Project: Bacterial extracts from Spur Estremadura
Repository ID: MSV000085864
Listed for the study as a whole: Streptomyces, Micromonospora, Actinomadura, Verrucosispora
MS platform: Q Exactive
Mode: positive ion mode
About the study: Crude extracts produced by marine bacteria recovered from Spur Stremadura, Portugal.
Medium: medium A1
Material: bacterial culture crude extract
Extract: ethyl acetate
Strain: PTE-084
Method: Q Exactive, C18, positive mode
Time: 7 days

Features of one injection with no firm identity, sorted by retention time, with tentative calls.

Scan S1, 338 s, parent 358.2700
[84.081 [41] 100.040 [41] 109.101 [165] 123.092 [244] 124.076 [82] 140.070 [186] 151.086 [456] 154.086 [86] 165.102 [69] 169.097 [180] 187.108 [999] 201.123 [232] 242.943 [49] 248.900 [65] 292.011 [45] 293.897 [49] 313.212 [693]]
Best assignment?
Tentative composition C18H36N3O4+. Confidence 0.59.
Peak assignments: 84.081 C5H10N+; 100.040 C4H6NO2+; 109.101 C8H13+; 123.092 C7H11N2+; 124.076 C7H10NO+; 140.070 C7H10NO2+; 151.086 C8H11N2O+; 154.086 C8H12NO2+; 165.102 C9H13N2O+; 169.097 C8H13N2O2+; 187.108 C8H15N2O3+; 201.123 C9H17N2O3+; 313.212 C16H29N2O4+

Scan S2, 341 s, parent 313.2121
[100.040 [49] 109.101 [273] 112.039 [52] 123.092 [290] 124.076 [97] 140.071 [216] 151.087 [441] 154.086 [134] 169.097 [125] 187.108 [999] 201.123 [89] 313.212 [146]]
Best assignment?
Candidate ion formulas, none certain: C16H29N2O4+ (96% of fragment height). The first would be C16H28N2O4 as [M+H]+. Assuming C16H29N2O4+: assigned ions: 201.123 C9H17N2O3+, 187.108 C8H15N2O3+, 169.097 C8H13N2O2+, 154.086 C8H12NO2+, 151.087 C8H11N2O+, 140.071 C7H10NO2+, 124.076 C7H10NO+, 123.092 C7H11N2+, 112.039 C5H6NO2+, 109.101 C8H13+, 100.040 C4H6NO2+. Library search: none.

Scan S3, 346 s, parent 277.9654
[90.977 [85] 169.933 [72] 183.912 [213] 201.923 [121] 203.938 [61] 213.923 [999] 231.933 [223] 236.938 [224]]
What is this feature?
Likely inorganic or metal-containing ion. Confidence 0.80.

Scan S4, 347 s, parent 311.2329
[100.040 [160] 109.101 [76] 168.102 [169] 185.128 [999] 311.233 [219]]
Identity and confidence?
Likely formula C17H30N2O3 ([M+H]+, ion C17H31N2O3+). Confidence 0.71.
Peak assignments: 100.040 C4H6NO2+; 109.101 C8H13+; 168.102 C9H14NO2+; 185.128 C9H17N2O2+; 311.233 C17H31N2O3+ (precursor)

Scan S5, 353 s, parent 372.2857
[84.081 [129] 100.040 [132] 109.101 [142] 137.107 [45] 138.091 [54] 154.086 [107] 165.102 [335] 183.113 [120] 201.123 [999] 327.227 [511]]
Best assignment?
Losses from the precursor: C2H7N to 327.227. Candidate ion formulas, none certain: C19H38N3O4+ (98% of fragment height). The first would be C19H37N3O4 as [M+H]+. Assuming C19H38N3O4+: peaks explained: 327.227 C17H31N2O4+, 201.123 C9H17N2O3+, 183.113 C9H15N2O2+, 165.102 C9H13N2O+, 154.086 C8H12NO2+, 138.091 C8H12NO+, 137.107 C8H13N2+, 109.101 C8H13+, 100.040 C4H6NO2+, 84.081 C5H10N+. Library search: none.

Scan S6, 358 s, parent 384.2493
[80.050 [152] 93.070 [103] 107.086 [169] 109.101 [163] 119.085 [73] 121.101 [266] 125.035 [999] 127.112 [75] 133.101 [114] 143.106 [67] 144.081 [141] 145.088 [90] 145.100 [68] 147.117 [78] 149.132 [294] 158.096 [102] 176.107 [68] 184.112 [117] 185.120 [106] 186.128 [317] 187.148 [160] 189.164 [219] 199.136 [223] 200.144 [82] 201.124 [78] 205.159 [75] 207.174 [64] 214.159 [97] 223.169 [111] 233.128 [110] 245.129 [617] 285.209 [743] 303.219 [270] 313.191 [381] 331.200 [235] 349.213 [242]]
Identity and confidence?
Tentative composition C19H34N3O5+. Confidence 0.59.
Structure candidates for C19H30N2O5 [M+NH4]+, most likely first: Heronapyrrole D, CC(=CCc1c[nH]c([N+](=O)[O-])c1)CCC(O)C1(C)CCC(C(C)(C)O)O1 15%; something else 85%
Peak assignments: 80.050 C5H6N+; 93.070 C7H9+; 107.086 C8H11+; 109.101 C8H13+; 119.085 C9H11+; 121.101 C9H13+; 125.035 C5H5N2O2+; 127.112 C8H15O+; 133.101 C10H13+; 143.106 C8H15O2+; 144.081 C10H10N+; 147.117 C11H15+; 149.132 C11H17+; 158.096 C11H12N+; 176.107 C11H14NO+; 184.112 C13H14N+; 185.120 C13H15N+•; 186.128 C13H16N+; 187.148 C14H19+; 189.164 C14H21+; 199.136 C14H17N+•; 200.144 C14H18N+; 201.124 C9H17N2O3+; 205.159 C14H21O+; 223.169 C14H23O2+; 303.219 C16H31O5+; 313.191 C19H25N2O2+; 349.213 C19H29N2O4+

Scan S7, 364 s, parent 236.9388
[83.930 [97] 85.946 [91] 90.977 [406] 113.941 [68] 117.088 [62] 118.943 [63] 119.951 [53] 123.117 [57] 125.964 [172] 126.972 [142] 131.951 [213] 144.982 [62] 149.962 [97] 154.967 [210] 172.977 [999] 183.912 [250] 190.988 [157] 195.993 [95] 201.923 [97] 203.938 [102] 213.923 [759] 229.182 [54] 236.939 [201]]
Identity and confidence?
Likely inorganic or metal-containing ion. Confidence 0.80.

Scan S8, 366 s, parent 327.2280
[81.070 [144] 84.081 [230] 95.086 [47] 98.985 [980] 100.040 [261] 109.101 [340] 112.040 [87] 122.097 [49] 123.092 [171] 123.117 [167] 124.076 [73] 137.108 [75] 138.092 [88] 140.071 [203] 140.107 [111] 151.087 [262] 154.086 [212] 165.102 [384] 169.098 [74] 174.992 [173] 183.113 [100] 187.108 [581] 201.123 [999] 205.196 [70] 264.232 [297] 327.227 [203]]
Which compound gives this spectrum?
Likely formula C17H30N2O4 ([M+H]+, ion C17H31N2O4+). Confidence 0.76.
Peak assignments: 81.070 C6H9+; 84.081 C5H10N+; 95.086 C7H11+; 100.040 C4H6NO2+; 109.101 C8H13+; 112.040 C5H6NO2+; 122.097 C8H12N+; 123.092 C7H11N2+; 123.117 C9H15+; 124.076 C7H10NO+; 137.108 C8H13N2+; 138.092 C8H12NO+; 140.071 C7H10NO2+; 140.107 C8H14NO+; 151.087 C8H11N2O+; 154.086 C8H12NO2+; 165.102 C9H13N2O+; 169.098 C8H13N2O2+; 183.113 C9H15N2O2+; 187.108 C8H15N2O3+; 201.123 C9H17N2O3+; 205.196 C15H25+; 327.227 C17H31N2O4+ (precursor)

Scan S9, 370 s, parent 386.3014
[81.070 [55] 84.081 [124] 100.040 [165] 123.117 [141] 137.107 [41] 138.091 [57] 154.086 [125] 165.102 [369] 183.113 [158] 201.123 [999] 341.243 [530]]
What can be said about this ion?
Losses from the precursor: C2H7N to 341.243. Candidate ion formulas, none certain: C20H40N3O4+ (96% of fragment height). The first would be C20H39N3O4 as [M+H]+. Assuming C20H40N3O4+: peaks explained: 341.243 C18H33N2O4+, 201.123 C9H17N2O3+, 183.113 C9H15N2O2+, 165.102 C9H13N2O+, 154.086 C8H12NO2+, 138.091 C8H12NO+, 137.107 C8H13N2+, 123.117 C9H15+, 100.040 C4H6NO2+, 84.081 C5H10N+, 81.070 C6H9+. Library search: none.

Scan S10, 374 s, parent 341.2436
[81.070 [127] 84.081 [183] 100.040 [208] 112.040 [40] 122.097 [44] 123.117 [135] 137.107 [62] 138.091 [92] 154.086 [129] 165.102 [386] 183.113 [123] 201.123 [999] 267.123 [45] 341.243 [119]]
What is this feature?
Likely formula C18H32N2O4 ([M+H]+, ion C18H33N2O4+). Confidence 0.83.
Peak assignments: 81.070 C6H9+; 84.081 C5H10N+; 100.040 C4H6NO2+; 112.040 C5H6NO2+; 122.097 C8H12N+; 123.117 C9H15+; 137.107 C8H13N2+; 138.091 C8H12NO+; 154.086 C8H12NO2+; 165.102 C9H13N2O+; 183.113 C9H15N2O2+; 201.123 C9H17N2O3+; 341.243 C18H33N2O4+ (precursor)

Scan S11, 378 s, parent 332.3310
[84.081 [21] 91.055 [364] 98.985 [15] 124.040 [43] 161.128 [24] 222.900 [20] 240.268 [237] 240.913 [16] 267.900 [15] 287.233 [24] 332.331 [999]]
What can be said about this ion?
Likely Benzyl-dimethyl-tetradecylammonium, CCCCCCCCCCCCCC[N+](C)(C)Cc1ccccc1 or a close isomer (C23H42N, [M]+). Confidence 0.89.
Structure candidates for C23H42N [M]+, most likely first: Benzyl-dimethyl-tetradecylammonium, CCCCCCCCCCCCCC[N+](C)(C)Cc1ccccc1 47%; something else 53%
Peak assignments: 84.081 C5H10N+; 91.055 C7H7+; 240.268 C16H34N+; 332.331 C23H42N+ (precursor)

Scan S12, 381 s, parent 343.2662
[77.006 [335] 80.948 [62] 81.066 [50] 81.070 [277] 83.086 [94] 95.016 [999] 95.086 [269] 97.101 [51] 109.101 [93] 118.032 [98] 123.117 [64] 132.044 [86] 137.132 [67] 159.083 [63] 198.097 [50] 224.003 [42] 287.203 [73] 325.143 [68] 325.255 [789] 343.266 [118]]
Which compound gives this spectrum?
Likely formula C20H38O2S ([M+H]+, ion C20H39O2S+). Confidence 0.74.
Structure candidates for C20H38O2S [M+H]+, most likely first: CCCCCC=CCC=CCCCCCCCCS(=O)CCO (in silico) 18%; something else 82%
Peak assignments: 77.006 C2H5OS+; 81.070 C6H9+; 83.086 C6H11+; 95.016 C2H7O2S+; 95.086 C7H11+; 97.101 C7H13+; 109.101 C8H13+; 123.117 C9H15+; 137.132 C10H17+; 325.255 C20H37OS+; 343.266 C20H39O2S+ (precursor)

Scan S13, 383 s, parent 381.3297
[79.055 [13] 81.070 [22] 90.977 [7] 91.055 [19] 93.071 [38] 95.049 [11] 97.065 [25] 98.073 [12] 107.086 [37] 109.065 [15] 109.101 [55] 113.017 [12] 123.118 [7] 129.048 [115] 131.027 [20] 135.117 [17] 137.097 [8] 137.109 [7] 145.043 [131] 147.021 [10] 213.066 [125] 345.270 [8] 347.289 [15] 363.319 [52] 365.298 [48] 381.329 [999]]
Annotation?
Losses from the precursor: H2O to 363.319. Low-mass fragments fit 137.097 C9H13O+, 135.117 C10H15+, 123.118 C9H15+, 109.101 C8H13+, 107.086 C8H11+, 97.065 C6H9O+, 95.049 C6H7O+, 93.071 C7H9+, 91.055 C7H7+, 81.070 C6H9+, 79.055 C6H7+. No confident formula. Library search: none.

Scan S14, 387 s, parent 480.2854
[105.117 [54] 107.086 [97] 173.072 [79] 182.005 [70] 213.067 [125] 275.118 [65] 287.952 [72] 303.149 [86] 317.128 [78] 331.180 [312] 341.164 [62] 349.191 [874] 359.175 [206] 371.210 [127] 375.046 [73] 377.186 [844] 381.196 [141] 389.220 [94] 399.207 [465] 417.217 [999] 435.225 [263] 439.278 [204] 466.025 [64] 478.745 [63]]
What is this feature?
Tentative composition C28H38N3O4+. Confidence 0.76.
Peak assignments: 107.086 C8H11+; 173.072 C10H9N2O+; 213.067 C12H9N2O2+; 275.118 C18H15N2O+; 303.149 C20H19N2O+; 331.180 C22H23N2O+; 349.191 C22H25N2O2+; 371.210 C22H29NO4+•; 377.186 C23H25N2O3+; 381.196 C26H25N2O+; 399.207 C26H27N2O2+; 417.217 C26H29N2O3+

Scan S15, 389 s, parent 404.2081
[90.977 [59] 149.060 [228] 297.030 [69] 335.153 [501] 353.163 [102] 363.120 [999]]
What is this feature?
Tentative composition C22H30NO6+. This scan alone may not settle the call. Some main peaks are unassigned, so the spectrum may be mixed.

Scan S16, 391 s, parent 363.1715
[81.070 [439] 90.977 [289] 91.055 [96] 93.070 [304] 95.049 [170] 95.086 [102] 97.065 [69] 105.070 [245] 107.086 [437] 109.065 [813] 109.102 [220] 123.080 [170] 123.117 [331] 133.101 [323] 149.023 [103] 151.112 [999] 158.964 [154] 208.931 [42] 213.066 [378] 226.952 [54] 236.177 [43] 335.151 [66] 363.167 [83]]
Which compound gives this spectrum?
Tentative composition C22H23N2O3+. Confidence 0.51.
Peak assignments: 81.070 C6H9+; 91.055 C7H7+; 93.070 C7H9+; 95.049 C6H7O+; 95.086 C7H11+; 97.065 C6H9O+; 105.070 C8H9+; 107.086 C8H11+; 109.065 C7H9O+; 109.102 C8H13+; 123.080 C8H11O+; 123.117 C9H15+; 133.101 C10H13+; 149.023 C8H5O3+; 151.112 C10H15O+; 213.066 C12H9N2O2+; 363.167 C22H23N2O3+ (precursor)
